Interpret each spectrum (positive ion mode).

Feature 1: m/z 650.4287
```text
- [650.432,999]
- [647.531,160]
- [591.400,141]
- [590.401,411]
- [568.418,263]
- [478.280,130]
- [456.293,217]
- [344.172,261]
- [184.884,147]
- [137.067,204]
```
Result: Likely formula C34H61NO9 ([M+Na]+, ion C34H61NNaO9+). This scan alone may not settle the call. (p = 0.75). Retention 9.0 min.
Peak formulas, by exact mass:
650.432 C34H61NNaO9+ (precursor)
590.401 C32H57NNaO7+
478.280 C24H41NNaO7+

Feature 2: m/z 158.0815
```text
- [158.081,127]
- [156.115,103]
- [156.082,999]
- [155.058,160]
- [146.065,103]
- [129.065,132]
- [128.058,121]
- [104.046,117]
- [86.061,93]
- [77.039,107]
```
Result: Ion formula C7H12NO3+; adduct and structure open. This scan alone may not settle the call. Much of the strong signal is not assigned to this ion. Retention 11.9 min.

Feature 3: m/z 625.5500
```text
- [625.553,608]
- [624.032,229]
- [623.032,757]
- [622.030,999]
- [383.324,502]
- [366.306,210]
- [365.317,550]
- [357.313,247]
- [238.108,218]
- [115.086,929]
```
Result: Ion formula C37H73N2O5+; adduct and structure open. Retention 9.3 min.

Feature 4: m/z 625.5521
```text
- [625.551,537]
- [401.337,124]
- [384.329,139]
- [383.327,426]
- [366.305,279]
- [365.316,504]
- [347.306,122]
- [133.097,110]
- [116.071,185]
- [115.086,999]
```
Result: Likely formula C37H72N2O5 ([M+H]+, ion C37H73N2O5+). Class: Carboxylic acids and derivatives. (p = 0.97). Retention 8.2 min.
Peak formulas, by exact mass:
625.551 C37H73N2O5+ (precursor)
401.337 C22H45N2O4+
383.327 C22H43N2O3+
365.316 C22H41N2O2+
133.097 C5H13N2O2+
116.071 C5H10NO2+
115.086 C5H11N2O+
Structure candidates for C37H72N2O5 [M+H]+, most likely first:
Ornithine-containing lipid, CC(C)CCCCCCCCCCCC(=O)OC(CCCCCCCCCCCC(C)C)CC(=O)NC(CCCN)C(=O)O: 0.13
none of these: 0.87

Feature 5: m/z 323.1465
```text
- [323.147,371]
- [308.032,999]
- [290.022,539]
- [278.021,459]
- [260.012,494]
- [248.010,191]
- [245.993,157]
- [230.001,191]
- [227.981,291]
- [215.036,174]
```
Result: Unknown. Retention 9.5 min.

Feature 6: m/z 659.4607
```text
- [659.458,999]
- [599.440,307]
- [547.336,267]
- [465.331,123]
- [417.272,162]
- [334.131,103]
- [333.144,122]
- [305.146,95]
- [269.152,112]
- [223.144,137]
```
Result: Likely formula C36H64N2O7 ([M+Na]+, ion C36H64N2NaO7+). This scan alone may not settle the call. (p = 0.84). Retention 9.5 min.
Peak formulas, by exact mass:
659.458 C36H64N2NaO7+ (precursor)
599.440 C34H60N2NaO5+
547.336 C28H48N2NaO7+
334.131 C17H20NO6+
305.146 C14H22N2NaO4+

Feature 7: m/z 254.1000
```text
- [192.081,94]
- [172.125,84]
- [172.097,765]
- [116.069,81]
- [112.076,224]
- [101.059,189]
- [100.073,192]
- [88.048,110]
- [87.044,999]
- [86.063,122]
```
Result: Likely formula C10H17NO5 ([M+Na]+, ion C10H17NNaO5+). Class: Carboxylic acids and derivatives. This scan alone may not settle the call. (p = 0.75). Retention 11.3 min.
Peak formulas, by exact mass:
172.097 C8H14NO3+
116.069 C5H10NO2+
112.076 C6H10NO+
101.059 C5H9O2+
87.044 C4H7O2+
Structure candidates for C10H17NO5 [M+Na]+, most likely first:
2-[acetyl(2-acetyloxyethyl)amino]ethyl acetate, CC(=O)OCCN(CCOC(C)=O)C(C)=O: 0.37
none of these: 0.63

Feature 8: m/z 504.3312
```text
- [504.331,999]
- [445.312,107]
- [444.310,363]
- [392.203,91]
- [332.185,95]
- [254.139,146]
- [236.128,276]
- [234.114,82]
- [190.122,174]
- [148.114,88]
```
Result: Tentative composition C27H47NNaO6+. (p = 0.61). Retention 8.5 min.
Peak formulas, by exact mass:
504.331 C27H47NNaO6+ (precursor)
392.203 C19H31NNaO6+
332.185 C17H27NNaO4+
234.114 C13H16NO3+
148.114 C10H14N+

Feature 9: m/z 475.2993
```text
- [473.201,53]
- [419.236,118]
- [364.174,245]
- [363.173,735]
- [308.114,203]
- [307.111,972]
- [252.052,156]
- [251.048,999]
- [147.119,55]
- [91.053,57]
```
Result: Likely formula C28H43O4P ([M+H]+, ion C28H44O4P+). Class: Organic phosphoric acids and derivatives. (p = 0.87). Retention 8.7 min.
Peak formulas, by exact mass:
419.236 C24H36O4P+
363.173 C20H28O4P+
307.111 C16H20O4P+
91.053 C7H7+
Structure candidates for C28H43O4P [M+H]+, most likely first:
bis(2,4-ditert-butylphenyl) hydrogen phosphate, CC(C)(C)c1ccc(OP(=O)(O)Oc2ccc(C(C)(C)C)cc2C(C)(C)C)c(C(C)(C)C)c1: 0.30
bis(2,6-ditert-butylphenyl) hydrogen phosphate, CC(C)(C)c1cccc(C(C)(C)C)c1OP(=O)(O)Oc1c(C(C)(C)C)cccc1C(C)(C)C: 0.07
CC(C)(C)CC(C)(C)c1ccc(OP(=O)(O)Oc2ccc(C(C)(C)CC(C)(C)C)cc2)cc1: 0.04
bis(3,5-ditert-butylphenyl) hydrogen phosphate, CC(C)(C)c1cc(OP(=O)(O)Oc2cc(C(C)(C)C)cc(C(C)(C)C)c2)cc(C(C)(C)C)c1: 0.03
none of these: 0.56

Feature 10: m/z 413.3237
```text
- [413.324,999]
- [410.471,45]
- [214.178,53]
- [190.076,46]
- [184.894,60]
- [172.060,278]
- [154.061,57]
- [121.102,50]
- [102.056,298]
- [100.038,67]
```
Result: By mass alone: 121.102 C9H13+, 102.056 C4H8NO2+. Retention 8.4 min.

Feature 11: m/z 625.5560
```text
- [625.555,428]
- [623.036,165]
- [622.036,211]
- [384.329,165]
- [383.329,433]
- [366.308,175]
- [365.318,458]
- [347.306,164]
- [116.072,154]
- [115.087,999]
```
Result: Likely formula C37H72N2O5 ([M+H]+, ion C37H73N2O5+). Class: Carboxylic acids and derivatives. (p = 0.96). Retention 8.8 min.
Peak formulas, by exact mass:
625.555 C37H73N2O5+ (precursor)
383.329 C22H43N2O3+
365.318 C22H41N2O2+
116.072 C5H10NO2+
115.087 C5H11N2O+
Structure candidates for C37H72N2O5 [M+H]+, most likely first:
Ornithine-containing lipid, CC(C)CCCCCCCCCCCC(=O)OC(CCCCCCCCCCCC(C)C)CC(=O)NC(CCCN)C(=O)O: 0.15
CCCCCCCCCCCCCCC(CC(=O)NC(CCCN)C(=O)O)OC(=O)CCCCCCCCCCCC(C)C (in silico): 0.03
none of these: 0.82

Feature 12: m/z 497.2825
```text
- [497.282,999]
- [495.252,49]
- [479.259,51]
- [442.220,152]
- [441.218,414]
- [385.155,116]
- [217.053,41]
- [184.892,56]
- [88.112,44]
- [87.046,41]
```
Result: Tentative composition C28H43NaO4P+. This ion alone may not settle the call. (p = 0.73). Retention 8.8 min.
Peak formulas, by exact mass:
497.282 C28H43NaO4P+ (precursor)
441.218 C24H35NaO4P+
385.155 C20H27NaO4P+

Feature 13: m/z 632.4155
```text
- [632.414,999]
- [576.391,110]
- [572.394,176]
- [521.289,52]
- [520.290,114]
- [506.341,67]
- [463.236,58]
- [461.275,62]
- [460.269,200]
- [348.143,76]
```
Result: Tentative composition C34H59NNaO8+. This scan alone may not settle the call. (p = 0.73). Retention 8.7 min.
Peak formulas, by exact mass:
632.414 C34H59NNaO8+ (precursor)
520.290 C26H43NNaO8+
506.341 C27H49NNaO6+
463.236 C23H36NaO8+
460.269 C24H39NNaO6+
348.143 C16H23NNaO6+

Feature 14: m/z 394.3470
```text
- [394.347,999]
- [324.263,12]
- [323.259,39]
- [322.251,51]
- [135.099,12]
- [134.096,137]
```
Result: [M+H]+ of C28H43N, probably DODPA, CC(C)(C)CC(C)(C)c1ccc(Nc2ccc(C(C)(C)CC(C)(C)C)cc2)cc1. Class: Benzene and substituted derivatives. (p = 0.71). Retention 10.1 min.
Peak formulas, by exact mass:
394.347 C28H44N+ (precursor)
322.251 C23H32N+
134.096 C9H12N+
Structure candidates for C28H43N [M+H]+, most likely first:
DODPA, CC(C)(C)CC(C)(C)c1ccc(Nc2ccc(C(C)(C)CC(C)(C)C)cc2)cc1: 0.71
CCCCCC(C)(C)c1ccc(Nc2ccc(C(C)(C)CCCCC)cc2)cc1: 0.12
CCC(C)(C)C(C)(C)c1ccc(Nc2ccc(C(C)(C)C(C)(C)CC)cc2)cc1: 0.04
none of these: 0.13

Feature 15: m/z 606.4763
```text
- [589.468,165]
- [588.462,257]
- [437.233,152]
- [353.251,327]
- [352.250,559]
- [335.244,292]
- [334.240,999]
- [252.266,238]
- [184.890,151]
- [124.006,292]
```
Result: Tentative composition C33H68NO6S+. (p = 0.53). Retention 9.1 min.
Peak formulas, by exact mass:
588.462 C33H66NO5S+
352.250 C17H38NO4S+
334.240 C17H36NO3S+
252.266 C17H34N+
124.006 C2H6NO3S+
Structure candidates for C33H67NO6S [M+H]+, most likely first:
CCCCCCCCCCCCCCC(O)C(=O)NC(CS(=O)(=O)O)C(O)CCCCCCCCCCCCCC: 0.15
none of these: 0.85

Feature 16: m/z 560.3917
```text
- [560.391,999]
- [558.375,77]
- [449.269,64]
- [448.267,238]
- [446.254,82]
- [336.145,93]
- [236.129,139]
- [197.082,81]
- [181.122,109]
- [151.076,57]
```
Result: Tentative composition C31H55NNaO6+. This scan alone may not settle the call. (p = 0.71). Retention 9.3 min.
Peak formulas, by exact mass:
560.391 C31H55NNaO6+ (precursor)
448.267 C23H39NNaO6+
446.254 C23H37NNaO6+
336.145 C15H23NNaO6+
236.129 C13H18NO3+
197.082 C10H13O4+
181.122 C11H17O2+
151.076 C9H11O2+

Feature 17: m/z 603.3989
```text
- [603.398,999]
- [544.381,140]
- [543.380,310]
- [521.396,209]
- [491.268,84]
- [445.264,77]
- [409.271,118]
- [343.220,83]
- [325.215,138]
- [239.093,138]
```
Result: Losses from the precursor: C2H4O2 to 543.380. Retention 8.6 min.

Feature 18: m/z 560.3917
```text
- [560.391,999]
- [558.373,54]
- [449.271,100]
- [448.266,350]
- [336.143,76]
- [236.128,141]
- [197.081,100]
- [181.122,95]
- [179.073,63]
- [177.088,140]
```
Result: Tentative composition C31H55NNaO6+. This scan alone may not settle the call. (p = 0.69). Retention 9.3 min.
Peak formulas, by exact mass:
560.391 C31H55NNaO6+ (precursor)
448.266 C23H39NNaO6+
336.143 C15H23NNaO6+
177.088 C9H14NaO2+

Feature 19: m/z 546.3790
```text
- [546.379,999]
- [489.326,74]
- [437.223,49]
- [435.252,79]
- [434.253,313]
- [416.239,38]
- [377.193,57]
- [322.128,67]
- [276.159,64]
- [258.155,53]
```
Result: Formula candidates: C32H52NO6+ (score 0.27, explains 68%). Retention 8.7 min.

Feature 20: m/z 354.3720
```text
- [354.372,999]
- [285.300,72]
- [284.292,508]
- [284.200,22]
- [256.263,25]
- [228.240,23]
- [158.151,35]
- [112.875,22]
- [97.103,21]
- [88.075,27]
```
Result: Likely formula C23H47NO ([M+H]+, ion C23H48NO+). (p = 0.87). Retention 9.9 min.
Peak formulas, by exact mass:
284.292 C18H38NO+
256.263 C16H34NO+
97.103 C7H13+
88.075 C4H10NO+

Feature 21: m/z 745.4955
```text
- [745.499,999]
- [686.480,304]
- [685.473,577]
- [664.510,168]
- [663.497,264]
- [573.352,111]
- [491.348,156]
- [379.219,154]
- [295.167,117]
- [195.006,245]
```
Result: Likely formula C38H75O10P ([M+Na]+, ion C38H75NaO10P+). This scan alone may not settle the call. (p = 0.77). Retention 9.4 min.
Peak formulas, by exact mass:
745.499 C38H75NaO10P+ (precursor)
685.473 C36H71NaO8P+
573.352 C28H55NaO8P+

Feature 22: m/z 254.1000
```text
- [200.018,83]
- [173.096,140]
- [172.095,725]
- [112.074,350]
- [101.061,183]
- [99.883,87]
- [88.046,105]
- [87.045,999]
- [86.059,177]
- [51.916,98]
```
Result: Likely formula C10H17NO5 ([M+Na]+, ion C10H17NNaO5+). Class: Carboxylic acids and derivatives. This scan alone may not settle the call. (p = 0.75). Retention 10.8 min.
Peak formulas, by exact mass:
101.061 C5H9O2+
87.045 C4H7O2+
86.059 C4H8NO+
Structure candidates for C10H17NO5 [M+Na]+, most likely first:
2-[acetyl(2-acetyloxyethyl)amino]ethyl acetate, CC(=O)OCCN(CCOC(C)=O)C(C)=O: 0.37
none of these: 0.63

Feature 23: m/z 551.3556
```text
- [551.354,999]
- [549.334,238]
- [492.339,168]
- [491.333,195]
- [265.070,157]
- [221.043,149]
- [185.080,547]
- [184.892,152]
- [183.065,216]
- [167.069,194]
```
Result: Likely formula C29H52O8 ([M+Na]+, ion C29H52NaO8+). This scan alone may not settle the call. (p = 0.79). Retention 9.2 min.
Peak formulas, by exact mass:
551.354 C29H52NaO8+ (precursor)
491.333 C27H48NaO6+
183.065 C9H11O4+

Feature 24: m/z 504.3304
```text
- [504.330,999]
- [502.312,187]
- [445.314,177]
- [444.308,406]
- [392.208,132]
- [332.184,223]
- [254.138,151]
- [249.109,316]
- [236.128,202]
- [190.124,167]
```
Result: Likely formula C27H47NO6 ([M+Na]+, ion C27H47NNaO6+). This scan alone may not settle the call. (p = 0.84). Retention 8.5 min.
Peak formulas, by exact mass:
504.330 C27H47NNaO6+ (precursor)
444.308 C25H43NNaO4+
392.208 C19H31NNaO6+
332.184 C17H27NNaO4+
249.109 C12H18NaO4+
190.124 C12H16NO+

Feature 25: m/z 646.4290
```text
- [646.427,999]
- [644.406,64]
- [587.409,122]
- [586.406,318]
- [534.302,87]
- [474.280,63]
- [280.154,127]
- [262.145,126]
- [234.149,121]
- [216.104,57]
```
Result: Likely formula C35H61NO8 ([M+Na]+, ion C35H61NNaO8+). This scan alone may not settle the call. (p = 0.70). Retention 9.3 min.
Peak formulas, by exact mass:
646.427 C35H61NNaO8+ (precursor)
586.406 C33H57NNaO6+
534.302 C27H45NNaO8+
474.280 C25H41NNaO6+
262.145 C15H20NO3+
216.104 C13H14NO2+

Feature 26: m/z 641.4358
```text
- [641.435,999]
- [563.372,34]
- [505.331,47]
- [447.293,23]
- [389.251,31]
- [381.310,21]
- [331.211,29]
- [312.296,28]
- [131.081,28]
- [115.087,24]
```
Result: By mass alone: 115.087 C5H11N2O+. Retention 8.5 min.

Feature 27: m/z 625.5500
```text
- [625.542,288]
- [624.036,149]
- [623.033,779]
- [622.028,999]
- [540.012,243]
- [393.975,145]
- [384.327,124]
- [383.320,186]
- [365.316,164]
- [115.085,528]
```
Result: Ion formula C37H73N2O5+; adduct and structure open. Much of the strong signal is not assigned to this ion. Retention 9.4 min.

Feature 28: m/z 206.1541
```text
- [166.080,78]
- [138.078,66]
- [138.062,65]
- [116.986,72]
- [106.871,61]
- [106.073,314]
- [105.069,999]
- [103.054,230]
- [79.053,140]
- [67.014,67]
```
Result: Tentative composition C13H20NO+. (p = 0.84). Retention 10.3 min.
Peak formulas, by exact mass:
105.069 C8H9+
103.054 C8H7+
79.053 C6H7+

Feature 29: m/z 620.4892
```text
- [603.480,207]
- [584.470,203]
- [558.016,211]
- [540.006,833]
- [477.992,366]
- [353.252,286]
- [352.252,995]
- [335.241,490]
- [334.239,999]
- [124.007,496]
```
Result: Losses from the precursor: 2 H2O to 584.470. Retention 9.6 min.

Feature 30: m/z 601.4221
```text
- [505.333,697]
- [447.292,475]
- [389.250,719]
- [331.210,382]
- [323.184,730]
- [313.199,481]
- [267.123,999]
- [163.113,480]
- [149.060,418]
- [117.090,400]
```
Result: Formula candidates: C33H62O7P+ (score 0.35, explains 88%). Retention 8.3 min.

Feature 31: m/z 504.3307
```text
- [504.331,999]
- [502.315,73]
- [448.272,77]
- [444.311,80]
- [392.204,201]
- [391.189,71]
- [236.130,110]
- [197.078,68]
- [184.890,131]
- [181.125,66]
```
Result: Tentative composition C27H47NNaO6+. This scan alone may not settle the call. Retention 8.4 min.

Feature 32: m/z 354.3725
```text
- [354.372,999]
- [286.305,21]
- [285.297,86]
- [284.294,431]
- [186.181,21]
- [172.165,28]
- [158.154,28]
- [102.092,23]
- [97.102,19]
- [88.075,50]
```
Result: [M+H]+ of C23H47NO; probably amylamine-C18:0, CCCCCCCCCCCCCCCCCC(=O)NCCCCC or a near isomer. Class: Fatty Acyls. (p = 0.75). Retention 9.9 min.
Peak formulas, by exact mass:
354.372 C23H48NO+ (precursor)
284.294 C18H38NO+
158.154 C9H20NO+
102.092 C5H12NO+
97.102 C7H13+
88.075 C4H10NO+
Structure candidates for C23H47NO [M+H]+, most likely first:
amylamine-C18:0, CCCCCCCCCCCCCCCCCC(=O)NCCCCC: 0.14
N-(3-methylbutyl)octadecanamide, CCCCCCCCCCCCCCCCCC(=O)NCCC(C)C: 0.12
none of these: 0.74

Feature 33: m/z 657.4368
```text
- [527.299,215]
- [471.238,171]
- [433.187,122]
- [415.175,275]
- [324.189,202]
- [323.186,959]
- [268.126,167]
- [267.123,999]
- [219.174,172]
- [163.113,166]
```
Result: [M+H]+ of C39H60O8; best candidate, uncertain: CC(C)(C)c1cc(CCC(=O)OCC(CO)(CO)COC(=O)CCc2cc(C(C)(C)C)c(O)c(C(C)(C)C)c2)cc(C(C)(C)C)c1O. Class: Benzene and substituted derivatives. (p = 0.65). Retention 8.3 min.
Peak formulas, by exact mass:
527.299 C31H43O7+
471.238 C27H35O7+
433.187 C23H29O8+
415.175 C23H27O7+
323.186 C18H27O5+
267.123 C14H19O5+
219.174 C15H23O+
163.113 C11H15O+
Structure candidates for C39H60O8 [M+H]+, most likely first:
CC(C)(C)c1cc(CCC(=O)OCC(CO)(CO)COC(=O)CCc2cc(C(C)(C)C)c(O)c(C(C)(C)C)c2)cc(C(C)(C)C)c1O: 0.65
CC(C)(C)c1cc(CCC(=O)OCC(C)(COC(=O)CCc2cc(C(C)(C)C)c(O)c(C(C)(C)C)c2)C(O)O)cc(C(C)(C)C)c1O: 0.07
none of these: 0.28

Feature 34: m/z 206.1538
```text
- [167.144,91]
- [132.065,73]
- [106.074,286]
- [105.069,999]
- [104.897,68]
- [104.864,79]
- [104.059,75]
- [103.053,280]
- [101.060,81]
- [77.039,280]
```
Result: Tentative composition C13H20NO+. Class: Benzene and substituted derivatives. (p = 0.84). Retention 10.2 min.
Peak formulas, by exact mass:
167.144 C11H19O+
105.069 C8H9+
103.053 C8H7+
77.039 C6H5+

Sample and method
Source given for the study: environmental samples
Instrument: maXis
Preparation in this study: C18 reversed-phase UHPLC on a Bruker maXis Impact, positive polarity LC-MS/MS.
Run details: material: bacterial isolate; setting: cave
Title: Cave Bacteria Metabolic Profiling
MassIVE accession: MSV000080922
